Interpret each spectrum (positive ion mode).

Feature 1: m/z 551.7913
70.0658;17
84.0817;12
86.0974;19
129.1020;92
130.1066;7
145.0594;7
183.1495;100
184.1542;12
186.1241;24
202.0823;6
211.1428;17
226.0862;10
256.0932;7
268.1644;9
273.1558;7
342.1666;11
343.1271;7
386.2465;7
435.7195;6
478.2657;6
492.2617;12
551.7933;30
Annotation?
By mass alone: 145.0594 C5H9N2O3+, 86.0974 C5H12N+, 84.0817 C5H10N+, 70.0658 C4H8N+. tR 173 s.

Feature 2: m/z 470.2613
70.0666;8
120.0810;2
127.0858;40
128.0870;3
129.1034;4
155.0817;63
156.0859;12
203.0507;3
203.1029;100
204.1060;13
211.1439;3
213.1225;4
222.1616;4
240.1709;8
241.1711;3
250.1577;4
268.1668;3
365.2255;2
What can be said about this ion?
Tentative composition C21H36N5O7+. Another ion of the same compound would help confirm this. Confidence 0.62. tR 175 s.
Assigned peaks: 70.0666 = C4H8N+; 127.0858 = C6H11N2O+; 155.0817 = C7H11N2O2+; 203.1029 = C8H15N2O4+; 213.1225 = C10H17N2O3+; 240.1709 = C12H22N3O2+

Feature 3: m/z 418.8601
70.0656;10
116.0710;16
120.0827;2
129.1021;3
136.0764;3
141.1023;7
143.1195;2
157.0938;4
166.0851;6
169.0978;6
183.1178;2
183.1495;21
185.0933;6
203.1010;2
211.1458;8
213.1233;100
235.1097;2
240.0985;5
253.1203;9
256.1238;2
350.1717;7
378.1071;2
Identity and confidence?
By mass alone: 116.0710 C5H10NO2+, 70.0656 C4H8N+. tR 186 s.

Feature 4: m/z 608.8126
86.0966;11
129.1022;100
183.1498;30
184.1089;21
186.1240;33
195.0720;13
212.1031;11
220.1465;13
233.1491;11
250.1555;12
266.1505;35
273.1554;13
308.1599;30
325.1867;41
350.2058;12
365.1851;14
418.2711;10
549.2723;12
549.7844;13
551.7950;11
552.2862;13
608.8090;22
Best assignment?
By mass alone: 86.0966 C5H12N+. tR 187 s.

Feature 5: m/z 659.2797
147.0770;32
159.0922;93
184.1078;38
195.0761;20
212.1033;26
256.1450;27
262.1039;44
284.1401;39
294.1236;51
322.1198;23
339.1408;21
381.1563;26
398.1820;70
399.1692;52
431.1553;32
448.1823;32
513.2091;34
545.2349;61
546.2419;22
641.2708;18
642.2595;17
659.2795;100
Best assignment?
Likely NC(=O)CCC(NC(=O)C(CC(=O)O)NC(=O)C(Cc1c[nH]c2ccccc12)NC(=O)C1CCCN1C(=O)C(N)CC(N)=O)C(=O)O or a close isomer (C29H38N8O10, [M+H]+). Likely class: Polypeptides. Confidence 0.71. tR 187 s.
Structure candidates for C29H38N8O10 [M+H]+, most likely first: NC(=O)CCC(NC(=O)C(CC(=O)O)NC(=O)C(Cc1c[nH]c2ccccc12)NC(=O)C1CCCN1C(=O)C(N)CC(N)=O)C(=O)O (0.71); none of these (0.29)
Assigned peaks: 147.0770 = C5H11N2O3+; 159.0922 = C10H11N2+; 184.1078 = C8H14N3O2+; 195.0761 = C9H11N2O3+; 212.1033 = C9H14N3O3+; 256.1450 = C15H18N3O+; 294.1236 = C17H16N3O2+; 641.2708 = C29H37N8O9+ (H2O lost); 659.2795 = C29H39N8O10+ (precursor)

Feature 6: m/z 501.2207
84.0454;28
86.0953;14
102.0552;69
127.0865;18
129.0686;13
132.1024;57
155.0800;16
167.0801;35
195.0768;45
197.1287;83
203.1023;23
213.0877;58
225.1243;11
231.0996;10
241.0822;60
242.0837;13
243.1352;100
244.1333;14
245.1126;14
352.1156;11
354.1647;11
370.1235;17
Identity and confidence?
By mass alone: 102.0552 C4H8NO2+, 86.0953 C5H12N+, 84.0454 C4H6NO+. tR 198 s.

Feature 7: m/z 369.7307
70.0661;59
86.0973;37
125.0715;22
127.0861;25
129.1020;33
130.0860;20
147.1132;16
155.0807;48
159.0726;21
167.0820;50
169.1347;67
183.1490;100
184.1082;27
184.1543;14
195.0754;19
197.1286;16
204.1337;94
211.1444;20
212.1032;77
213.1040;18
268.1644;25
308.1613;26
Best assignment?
By mass alone: 86.0973 C5H12N+, 70.0661 C4H8N+. tR 200 s.

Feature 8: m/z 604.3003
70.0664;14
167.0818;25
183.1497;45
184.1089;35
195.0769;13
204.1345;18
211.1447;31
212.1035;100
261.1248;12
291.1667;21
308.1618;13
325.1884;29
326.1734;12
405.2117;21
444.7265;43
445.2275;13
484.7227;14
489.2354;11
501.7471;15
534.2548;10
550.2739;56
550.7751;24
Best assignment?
Tentatively beta-casochemotide-1, CC(C)C(NC(=O)C1CCCN1C(=O)C(N)Cc1ccc(O)cc1)C(=O)NC(CCC(=O)O)C(=O)N1CCCC1C(=O)O or a related isomer (C29H41N5O9, [M+H]+). Likely class: Polypeptides. This scan alone may not settle the call. Confidence 0.61. tR 202 s.
Structure candidates for C29H41N5O9 [M+H]+, most likely first: beta-casochemotide-1, CC(C)C(NC(=O)C1CCCN1C(=O)C(N)Cc1ccc(O)cc1)C(=O)NC(CCC(=O)O)C(=O)N1CCCC1C(=O)O (0.61); none of these (0.39)
Assigned peaks: 70.0664 = C4H8N+; 167.0818 = C8H11N2O2+; 183.1497 = C10H19N2O+; 184.1089 = C8H14N3O2+; 195.0769 = C9H11N2O3+; 204.1345 = C8H18N3O3+; 211.1447 = C11H19N2O2+; 212.1035 = C9H14N3O3+; 489.2354 = C24H33N4O7+; 534.2548 = C25H36N5O8+ (C4H6O lost); 550.2739 = C27H40N3O9+ (C2H2N2 lost)

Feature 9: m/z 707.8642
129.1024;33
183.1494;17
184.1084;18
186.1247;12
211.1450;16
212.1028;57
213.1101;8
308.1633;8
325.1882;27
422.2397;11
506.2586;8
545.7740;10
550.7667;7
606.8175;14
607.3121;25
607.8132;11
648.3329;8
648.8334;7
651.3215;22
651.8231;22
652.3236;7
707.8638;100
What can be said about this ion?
No annotation. tR 203 s.

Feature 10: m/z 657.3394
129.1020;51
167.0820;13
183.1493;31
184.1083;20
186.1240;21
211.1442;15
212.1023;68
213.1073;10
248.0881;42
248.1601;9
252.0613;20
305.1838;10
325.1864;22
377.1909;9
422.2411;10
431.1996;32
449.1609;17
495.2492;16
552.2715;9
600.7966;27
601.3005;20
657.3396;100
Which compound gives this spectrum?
Not annotated. tR 204 s.

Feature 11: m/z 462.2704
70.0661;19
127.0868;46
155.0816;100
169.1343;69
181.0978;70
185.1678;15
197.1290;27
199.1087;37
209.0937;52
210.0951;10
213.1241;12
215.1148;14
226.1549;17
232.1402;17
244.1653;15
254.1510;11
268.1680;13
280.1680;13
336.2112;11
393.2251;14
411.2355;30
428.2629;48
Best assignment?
By mass alone: 70.0661 C4H8N+. tR 207 s.

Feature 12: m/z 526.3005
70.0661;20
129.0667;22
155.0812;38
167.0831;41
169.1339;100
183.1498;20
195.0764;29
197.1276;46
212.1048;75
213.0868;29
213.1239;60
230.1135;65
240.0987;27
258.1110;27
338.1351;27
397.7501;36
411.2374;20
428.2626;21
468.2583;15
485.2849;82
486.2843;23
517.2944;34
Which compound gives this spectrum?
By mass alone: 70.0661 C4H8N+. tR 210 s.

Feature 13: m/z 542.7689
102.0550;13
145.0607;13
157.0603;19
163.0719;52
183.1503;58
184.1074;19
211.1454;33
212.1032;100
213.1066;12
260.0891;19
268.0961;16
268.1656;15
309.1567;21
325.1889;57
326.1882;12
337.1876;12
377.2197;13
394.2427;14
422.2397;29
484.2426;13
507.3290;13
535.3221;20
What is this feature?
By mass alone: 102.0550 C4H8NO2+. tR 212 s.

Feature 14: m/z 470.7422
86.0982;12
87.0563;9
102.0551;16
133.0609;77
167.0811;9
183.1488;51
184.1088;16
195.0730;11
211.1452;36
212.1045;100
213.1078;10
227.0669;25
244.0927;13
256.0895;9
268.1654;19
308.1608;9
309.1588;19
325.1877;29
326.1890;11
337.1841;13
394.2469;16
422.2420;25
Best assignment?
By mass alone: 102.0551 C4H8NO2+, 87.0563 C3H7N2O+, 86.0982 C5H12N+. tR 213 s.

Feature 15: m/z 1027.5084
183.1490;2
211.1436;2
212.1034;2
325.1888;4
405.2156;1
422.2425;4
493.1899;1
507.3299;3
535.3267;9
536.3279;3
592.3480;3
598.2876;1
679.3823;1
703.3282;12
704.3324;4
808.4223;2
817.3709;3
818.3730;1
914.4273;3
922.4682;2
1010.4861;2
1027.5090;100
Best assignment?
Tentative composition C44H76N8NaO18+. Another ion of the same compound would help confirm this. Confidence 0.57. tR 213 s.
Assigned peaks: 183.1490 = C10H19N2O+; 1010.4861 = C44H73N7NaO18+ (NH3 lost); 1027.5090 = C44H76N8NaO18+ (precursor)

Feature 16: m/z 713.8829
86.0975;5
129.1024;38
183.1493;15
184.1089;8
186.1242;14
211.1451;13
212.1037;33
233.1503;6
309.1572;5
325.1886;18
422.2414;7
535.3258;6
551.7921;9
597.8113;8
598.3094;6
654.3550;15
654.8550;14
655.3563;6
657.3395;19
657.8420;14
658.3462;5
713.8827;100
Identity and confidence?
By mass alone: 86.0975 C5H12N+. tR 215 s.

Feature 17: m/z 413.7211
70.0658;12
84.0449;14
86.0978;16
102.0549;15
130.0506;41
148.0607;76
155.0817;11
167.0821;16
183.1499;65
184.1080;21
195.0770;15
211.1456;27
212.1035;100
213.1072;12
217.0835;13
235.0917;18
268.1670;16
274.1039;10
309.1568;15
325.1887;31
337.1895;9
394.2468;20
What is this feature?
By mass alone: 102.0549 C4H8NO2+, 86.0978 C5H12N+, 84.0449 C4H6NO+, 70.0658 C4H8N+. tR 217 s.

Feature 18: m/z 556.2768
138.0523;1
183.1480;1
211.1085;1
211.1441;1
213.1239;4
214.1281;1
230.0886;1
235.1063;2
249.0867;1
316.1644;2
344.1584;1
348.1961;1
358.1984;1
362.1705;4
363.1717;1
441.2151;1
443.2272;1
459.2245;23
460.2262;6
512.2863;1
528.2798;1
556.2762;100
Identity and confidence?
Ion C26H39N5NaO7+, likely [M+Na]+ of C26H39N5O7; structure open. Confidence 0.72. tR 220 s.
Assigned peaks: 528.2798 = C25H39N5NaO6+ (CO lost); 556.2762 = C26H39N5NaO7+ (precursor)

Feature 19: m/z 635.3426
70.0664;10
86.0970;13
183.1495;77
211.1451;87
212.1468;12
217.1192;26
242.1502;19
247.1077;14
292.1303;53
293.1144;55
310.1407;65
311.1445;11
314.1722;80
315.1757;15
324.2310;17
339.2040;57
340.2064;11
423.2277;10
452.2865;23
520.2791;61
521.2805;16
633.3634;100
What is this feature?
Ion C30H47N6O9+, likely [M+H]+ of C30H46N6O9; structure open. This scan alone may not settle the call. Confidence 0.88. tR 223 s.
Structure candidates for C30H46N6O9 [M+H]+, most likely first: CC(C)CC(NC(=O)C1CCCN1C(=O)C1CCC(=O)N1)C(=O)N1CCCC1C(=O)N1CCCC1C(=O)NC(C(=O)O)C(C)O (in silico) (0.11); none of these (0.89)
Assigned peaks: 70.0664 = C4H8N+; 86.0970 = C5H12N+; 183.1495 = C10H19N2O+; 211.1451 = C11H19N2O2+; 242.1502 = C11H20N3O3+; 247.1077 = C13H15N2O3+; 520.2791 = C25H38N5O7+

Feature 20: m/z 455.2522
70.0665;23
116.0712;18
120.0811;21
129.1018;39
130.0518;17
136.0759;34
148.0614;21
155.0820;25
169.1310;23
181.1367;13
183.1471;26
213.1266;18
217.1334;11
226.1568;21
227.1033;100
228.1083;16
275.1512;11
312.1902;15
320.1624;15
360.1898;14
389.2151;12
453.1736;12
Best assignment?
By mass alone: 116.0712 C5H10NO2+, 70.0665 C4H8N+. Ranked ion formulas (unconfirmed): C26H35N2O5+, score 0.16. tR 224 s.

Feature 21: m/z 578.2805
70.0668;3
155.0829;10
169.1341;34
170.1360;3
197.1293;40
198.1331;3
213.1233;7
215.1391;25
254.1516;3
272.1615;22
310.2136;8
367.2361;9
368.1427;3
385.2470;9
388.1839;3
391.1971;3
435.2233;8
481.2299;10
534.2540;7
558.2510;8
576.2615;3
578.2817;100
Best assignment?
Ion C27H40N5O9+, likely [M+H]+ of C27H39N5O9; structure open. This scan alone may not settle the call. Confidence 0.78. tR 228 s.
Structure candidates for C27H39N5O9 [M+H]+, most likely first: CCC(C)C(NC(=O)C(CO)NC(=O)C(Cc1ccccc1)NC(=O)C1CCCN1)C(=O)NC(CC(=O)O)C(=O)O (in silico) (0.08); CC(C)CC(NC(=O)C(CO)NC(=O)C(Cc1ccccc1)NC(=O)C1CCCN1)C(=O)NC(CC(=O)O)C(=O)O (in silico) (0.03); none of these (0.89)
Assigned peaks: 70.0668 = C4H8N+; 155.0829 = C7H11N2O2+; 169.1341 = C9H17N2O+; 197.1293 = C10H17N2O2+; 213.1233 = C10H17N2O3+; 215.1391 = C10H19N2O3+; 481.2299 = C22H33N4O8+ (C5H7NO lost); 534.2540 = C25H36N5O8+ (C2H4O lost); 578.2817 = C27H40N5O9+ (precursor)

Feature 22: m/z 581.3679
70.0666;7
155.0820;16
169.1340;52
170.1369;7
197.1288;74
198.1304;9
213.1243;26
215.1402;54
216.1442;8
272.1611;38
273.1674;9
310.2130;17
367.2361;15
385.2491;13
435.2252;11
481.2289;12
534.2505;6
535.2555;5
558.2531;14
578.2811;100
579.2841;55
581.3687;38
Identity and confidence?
Tentative composition C28H49N6O7+. Confidence 0.56. tR 229 s.
Structure candidates for C28H48N6O7 [M+H]+, most likely first: CC(C)CC(NC(=O)C(NC(=O)C1CCCN1)C(C)C)C(=O)NCC(=O)N1CCCC1C(=O)NC(C(=O)O)C(C)C (0.34); none of these (0.66)
Assigned peaks: 70.0666 = C4H8N+; 155.0820 = C7H11N2O2+; 169.1340 = C9H17N2O+; 197.1288 = C10H17N2O2+; 213.1243 = C10H17N2O3+; 215.1402 = C10H19N2O3+; 367.2361 = C18H31N4O4+; 385.2491 = C23H33N2O3+; 435.2252 = C21H31N4O6+; 581.3687 = C28H49N6O7+ (precursor)

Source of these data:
Source given for the study: food metagenome
Instrument: maXis
Material: food
Method: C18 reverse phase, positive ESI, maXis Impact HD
Extract: ethanol-water
Title: GFOP - Food - Plate1-26;28
Repository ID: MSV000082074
